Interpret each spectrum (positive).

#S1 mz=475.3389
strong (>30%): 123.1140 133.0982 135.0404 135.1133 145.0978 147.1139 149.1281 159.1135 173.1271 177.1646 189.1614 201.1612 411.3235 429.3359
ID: Ion formula C29H47O5+; adduct and structure open. A better scan would help confirm this. Some main peaks are unassigned, so the spectrum may be mixed. Observed at 317 s.

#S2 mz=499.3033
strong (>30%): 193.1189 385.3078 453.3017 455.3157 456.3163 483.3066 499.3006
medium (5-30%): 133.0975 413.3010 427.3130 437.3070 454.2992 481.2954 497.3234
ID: Unassigned. Observed at 324 s.

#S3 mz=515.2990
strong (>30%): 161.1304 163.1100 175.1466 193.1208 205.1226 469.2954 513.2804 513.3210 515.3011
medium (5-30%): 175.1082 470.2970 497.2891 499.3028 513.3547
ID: Ion formula C30H43O7+; adduct and structure open. Observed at 322 s.

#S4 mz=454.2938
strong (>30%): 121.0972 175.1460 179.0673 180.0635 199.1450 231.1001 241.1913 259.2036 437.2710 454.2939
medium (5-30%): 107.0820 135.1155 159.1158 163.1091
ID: Ion formula probably C28H40NO4+. A better scan would help confirm this. Some main peaks are unassigned, so the spectrum may be mixed. Observed at 313 s.

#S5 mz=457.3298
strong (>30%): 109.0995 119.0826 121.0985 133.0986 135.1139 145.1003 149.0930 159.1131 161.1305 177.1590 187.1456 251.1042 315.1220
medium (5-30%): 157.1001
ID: Ion formula probably C29H45O4+. Some main peaks are unassigned, so the spectrum may be mixed. Observed at 315 s.

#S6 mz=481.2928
strong (>30%): 481.2895 [C28H42NaO5+ (precursor)]
medium (5-30%): 121.0977 131.0810 161.0955 [C11H13O+] 163.1446 175.0732 [C9H12NaO2+] 183.1099 187.1088 [C11H16NaO+] 187.1441 189.1266 [C13H17O+] 189.1632 [C14H21+] 199.1082 [C12H16NaO+] 439.3173 465.3011
ID: Ion formula C28H42NaO5+; adduct and structure open. Another ion of the same compound would help confirm this. Observed at 323 s.

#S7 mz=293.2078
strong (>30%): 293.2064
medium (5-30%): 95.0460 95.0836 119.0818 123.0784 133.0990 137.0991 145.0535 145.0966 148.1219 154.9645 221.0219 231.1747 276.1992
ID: Unknown. Observed at 311 s.

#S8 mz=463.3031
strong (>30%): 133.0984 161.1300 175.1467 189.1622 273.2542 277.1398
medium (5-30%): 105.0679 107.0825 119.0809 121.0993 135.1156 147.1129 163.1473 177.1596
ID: Ion formula probably C27H43O6+. A better scan would help confirm this. Some main peaks are unassigned, so the spectrum may be mixed. Observed at 317 s.

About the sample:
Sample origin: Atta texana
Instrument: maXis
Study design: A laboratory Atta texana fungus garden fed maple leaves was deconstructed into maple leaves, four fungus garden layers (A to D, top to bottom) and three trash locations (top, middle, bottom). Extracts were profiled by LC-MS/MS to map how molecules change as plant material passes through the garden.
Material: fungus garden
Method: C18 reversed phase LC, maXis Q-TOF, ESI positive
Extract: dichloromethane-methanol (2:1)
Setting: fungus garden layer D
Dataset: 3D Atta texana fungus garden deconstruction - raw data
Tags: Atta texana, Fungus-growing Atta texana
